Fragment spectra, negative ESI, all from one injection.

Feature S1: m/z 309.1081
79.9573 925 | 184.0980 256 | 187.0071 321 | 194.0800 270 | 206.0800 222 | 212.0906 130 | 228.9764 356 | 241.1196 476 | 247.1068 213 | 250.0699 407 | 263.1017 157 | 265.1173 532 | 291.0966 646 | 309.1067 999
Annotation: Losses from the precursor: H2O to 291.0966, CO2 to 265.1173, CH2O2 to 263.1017. No formula scored well. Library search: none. Collision energy 25.

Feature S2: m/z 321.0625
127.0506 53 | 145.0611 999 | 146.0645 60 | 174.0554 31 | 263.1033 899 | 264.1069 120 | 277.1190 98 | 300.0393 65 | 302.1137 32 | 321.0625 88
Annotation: Tentative composition C13H12F3O6-. This ion alone may not settle the call. Some main peaks are unassigned, so the spectrum may be mixed. Collision energy 20.

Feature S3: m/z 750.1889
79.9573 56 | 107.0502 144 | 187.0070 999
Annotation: Candidate ion formulas, none certain: C37H36NO14S- (100% of fragment height). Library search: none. Collision energy 40.

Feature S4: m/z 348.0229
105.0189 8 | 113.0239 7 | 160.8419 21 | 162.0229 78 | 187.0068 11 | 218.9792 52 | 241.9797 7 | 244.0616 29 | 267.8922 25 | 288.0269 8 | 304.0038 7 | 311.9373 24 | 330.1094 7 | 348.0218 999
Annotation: Losses from the precursor: C5H7NO3 to 218.9792. Small ions: 105.0189 C3H5O4-. No formula scored well. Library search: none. Collision energy 15.

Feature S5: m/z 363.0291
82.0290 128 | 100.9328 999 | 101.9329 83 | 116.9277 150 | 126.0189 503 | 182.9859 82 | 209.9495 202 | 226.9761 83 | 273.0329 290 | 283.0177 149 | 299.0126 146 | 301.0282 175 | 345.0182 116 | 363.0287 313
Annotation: Losses from the precursor: H2O to 345.0182, CH2O2 + H2O to 299.0126. No formula scored well. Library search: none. Collision energy 25.

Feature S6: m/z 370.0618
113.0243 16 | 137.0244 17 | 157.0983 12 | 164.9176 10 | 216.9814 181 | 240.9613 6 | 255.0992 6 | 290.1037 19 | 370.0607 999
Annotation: Losses from the precursor: SO3 to 290.1037. Small ions: 113.0243 C5H5O3-. No formula scored well. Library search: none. Collision energy 20.

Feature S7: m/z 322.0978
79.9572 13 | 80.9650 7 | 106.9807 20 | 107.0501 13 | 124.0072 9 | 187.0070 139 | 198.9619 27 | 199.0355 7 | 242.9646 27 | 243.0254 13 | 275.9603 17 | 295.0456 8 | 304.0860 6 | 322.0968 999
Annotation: Candidate ion formulas, none certain: C12H20NO7S- (53% of fragment height). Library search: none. Collision energy 30.

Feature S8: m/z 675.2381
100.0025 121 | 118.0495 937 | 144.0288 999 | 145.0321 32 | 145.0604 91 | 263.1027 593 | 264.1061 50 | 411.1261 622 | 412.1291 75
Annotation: No formula scored well. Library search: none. Collision energy 20.

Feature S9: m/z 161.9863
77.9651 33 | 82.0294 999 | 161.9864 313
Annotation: Tentatively Acesulfame, CC1=CC(=O)NS(=O)(=O)O1 or a related isomer (C4H5NO4S, [M-H]-). Confidence 0.69. Collision energy 20.
Peaks: m/z 161.9864 C4H4NO4S- precursor; m/z 82.0294 C4H4NO-
Ranked candidates for C4H5NO4S [M-H]-: Acesulfame, CC1=CC(=O)NS(=O)(=O)O1 0.22; something else 0.78

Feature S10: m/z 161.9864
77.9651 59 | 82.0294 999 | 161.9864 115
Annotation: Tentatively Acesulfame, CC1=CC(=O)NS(=O)(=O)O1 or a related isomer (C4H5NO4S, [M-H]-). Confidence 0.69. Collision energy 25.
Peaks: m/z 161.9864 C4H4NO4S- precursor; m/z 82.0294 C4H4NO-
Ranked candidates for C4H5NO4S [M-H]-: Acesulfame, CC1=CC(=O)NS(=O)(=O)O1 0.22; something else 0.78

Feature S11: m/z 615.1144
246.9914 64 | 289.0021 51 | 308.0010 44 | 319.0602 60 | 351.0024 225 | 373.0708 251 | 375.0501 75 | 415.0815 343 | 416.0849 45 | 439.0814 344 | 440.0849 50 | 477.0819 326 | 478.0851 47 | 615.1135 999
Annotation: Losses from the precursor: C6H8O6 to 439.0814. Candidate ion formulas, none certain: C24H27N2O15S- (100% of fragment height). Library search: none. Collision energy 20.

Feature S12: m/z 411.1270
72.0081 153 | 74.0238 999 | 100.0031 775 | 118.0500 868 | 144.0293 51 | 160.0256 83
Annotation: [M-H]- of C15H20N6O8, probably N6-Threonylcarbamoyladenosine, CC(O)C(NC(=O)Nc1ncnc2c1ncn2C1OC(CO)C(O)C1O)C(=O)O. Confidence 0.85. Collision energy 50.
Peaks: m/z 144.0293 C5H6NO4-; m/z 118.0500 C4H8NO3-; m/z 100.0031 C3H2NO3-; m/z 74.0238 C2H4NO2- glycinate
Ranked candidates for C15H20N6O8 [M-H]-: N6-Threonylcarbamoyladenosine, CC(O)C(NC(=O)Nc1ncnc2c1ncn2C1OC(CO)C(O)C1O)C(=O)O 0.85; something else 0.15

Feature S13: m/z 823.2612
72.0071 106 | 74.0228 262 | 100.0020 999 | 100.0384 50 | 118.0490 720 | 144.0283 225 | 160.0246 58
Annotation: [2M-H]- of C15H20N6O8, probably N6-Threonylcarbamoyladenosine, CC(O)C(NC(=O)Nc1ncnc2c1ncn2C1OC(CO)C(O)C1O)C(=O)O. This ion alone may not settle the call. Confidence 0.76. Collision energy 50.
Peaks: m/z 160.0246 C5H6NO5-

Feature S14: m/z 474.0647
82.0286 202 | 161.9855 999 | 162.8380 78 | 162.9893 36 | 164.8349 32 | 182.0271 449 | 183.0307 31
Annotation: Candidate ion formulas, none certain: C25H16NO7S- (84% of fragment height). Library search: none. Collision energy 30.

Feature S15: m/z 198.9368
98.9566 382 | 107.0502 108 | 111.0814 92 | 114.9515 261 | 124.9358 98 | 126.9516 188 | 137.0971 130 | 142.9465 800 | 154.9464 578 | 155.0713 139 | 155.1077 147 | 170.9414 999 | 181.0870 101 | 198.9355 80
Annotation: Reads as inorganic or metal-containing ion. Confidence 0.80. Collision energy 15.

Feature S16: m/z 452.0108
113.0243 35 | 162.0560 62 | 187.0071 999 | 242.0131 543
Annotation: No formula scored well. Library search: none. Collision energy 30.

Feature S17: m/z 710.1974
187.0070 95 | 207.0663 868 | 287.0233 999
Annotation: Candidate ion formulas, none certain: C32H40NO13S2- (100% of fragment height). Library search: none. Collision energy 40.

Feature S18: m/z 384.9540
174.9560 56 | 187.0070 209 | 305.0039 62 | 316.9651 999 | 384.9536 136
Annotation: Candidate ion formulas, none certain: C10H9O12S2- (82% of fragment height). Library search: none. Collision energy 10.

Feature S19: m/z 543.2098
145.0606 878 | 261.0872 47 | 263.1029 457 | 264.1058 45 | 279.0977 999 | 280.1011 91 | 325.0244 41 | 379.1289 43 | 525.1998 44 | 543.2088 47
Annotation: Small ions: 145.0606 C5H9N2O3-. Candidate ion formulas, none certain: C26H31N4O9- (94% of fragment height). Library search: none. Collision energy 25.

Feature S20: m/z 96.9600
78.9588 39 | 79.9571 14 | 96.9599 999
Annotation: Tentative composition HO4S-. Possibly formed in the source. Collision energy 20.

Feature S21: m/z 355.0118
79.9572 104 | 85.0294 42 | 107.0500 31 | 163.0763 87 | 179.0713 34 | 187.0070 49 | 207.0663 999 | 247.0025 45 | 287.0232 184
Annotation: Candidate ion formulas, none certain: C14H11O9S- (95% of fragment height). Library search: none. Collision energy 40.

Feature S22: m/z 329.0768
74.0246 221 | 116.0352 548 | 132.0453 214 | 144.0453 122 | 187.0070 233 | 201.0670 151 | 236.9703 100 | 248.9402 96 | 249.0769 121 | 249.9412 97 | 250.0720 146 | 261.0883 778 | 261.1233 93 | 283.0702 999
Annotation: Losses from the precursor: CH2O2 to 283.0702. Small ions: 116.0352 C4H6NO3-, 74.0246 C2H4NO2-. Possible markers: 74.0246 (glycinate). Candidate ion formulas, none certain: C16H13N2O6- (73% of fragment height). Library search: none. Collision energy 25.

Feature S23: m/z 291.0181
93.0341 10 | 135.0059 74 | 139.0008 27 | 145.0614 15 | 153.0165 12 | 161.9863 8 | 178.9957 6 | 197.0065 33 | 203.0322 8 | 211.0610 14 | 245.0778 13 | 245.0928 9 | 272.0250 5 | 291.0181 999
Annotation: Losses from the precursor: SO3 to 211.0610. No formula scored well. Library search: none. Collision energy 10.

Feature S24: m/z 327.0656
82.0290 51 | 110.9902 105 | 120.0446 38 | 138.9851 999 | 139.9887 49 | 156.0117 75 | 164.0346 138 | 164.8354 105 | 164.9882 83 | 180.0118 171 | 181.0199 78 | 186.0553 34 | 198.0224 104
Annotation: Losses from the precursor: C5H7NO3 to 198.0224. Candidate ion formulas, none certain: C13H15N2O6S- (94% of fragment height). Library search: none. Collision energy 50.

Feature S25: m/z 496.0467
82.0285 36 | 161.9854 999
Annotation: No formula scored well. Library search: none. Collision energy 20.

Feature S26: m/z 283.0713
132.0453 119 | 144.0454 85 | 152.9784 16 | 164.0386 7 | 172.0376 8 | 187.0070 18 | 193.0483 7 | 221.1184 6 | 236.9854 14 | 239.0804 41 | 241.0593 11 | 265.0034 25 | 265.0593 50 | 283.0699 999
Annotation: Losses from the precursor: H2O to 265.0593, CO2 to 239.0804. No formula scored well. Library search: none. Collision energy 15.

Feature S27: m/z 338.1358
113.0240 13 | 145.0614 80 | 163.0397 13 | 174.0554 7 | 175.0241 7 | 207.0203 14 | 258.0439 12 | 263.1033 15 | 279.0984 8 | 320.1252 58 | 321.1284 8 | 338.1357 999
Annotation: Tentative composition C15H20N3O6-. Confidence 0.81. Collision energy 10.
Peaks: m/z 338.1357 C15H20N3O6- precursor; m/z 320.1252 C15H18N3O5-; m/z 279.0984 C13H15N2O5-; m/z 263.1033 C13H15N2O4-; m/z 175.0241 C6H7O6-; m/z 174.0554 C10H8NO2-; m/z 163.0397 C9H7O3-; m/z 145.0614 C5H9N2O3-; m/z 113.0240 C5H5O3-
Ranked candidates for C15H21N3O6 [M-H]-: NC(=O)CC(CC(=O)O)NC(=O)CCCCCN1C(=O)C=CC1=O 0.10; something else 0.90

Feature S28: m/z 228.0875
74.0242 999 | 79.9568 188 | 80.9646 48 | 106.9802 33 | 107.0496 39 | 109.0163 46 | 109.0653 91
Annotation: Tentatively the lipid FA 8:2;O2 amide of glycine (C10H15NO5, [M-H]-). Confidence 0.55. Collision energy 50.
Peaks: m/z 109.0653 C7H9O-; m/z 74.0242 C2H4NO2-

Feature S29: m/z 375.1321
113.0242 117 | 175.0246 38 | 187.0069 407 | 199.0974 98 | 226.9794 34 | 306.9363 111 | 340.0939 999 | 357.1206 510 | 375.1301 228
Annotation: Losses from the precursor: H2O to 357.1206, H2O + NH3 to 340.0939. Candidate ion formulas, none certain: C15H24N2O7P- (85% of fragment height). If right, neutral C15H25N2O7P, [M-H]-. Assuming C15H24N2O7P-: assigned ions: 357.1206 C15H22N2O6P-, 340.0939 C15H19NO6P-, 199.0974 C10H15O4-, 113.0242 C5H5O3-. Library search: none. Collision energy 20.

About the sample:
Species named by the depositors: Homo sapiens
Dataset: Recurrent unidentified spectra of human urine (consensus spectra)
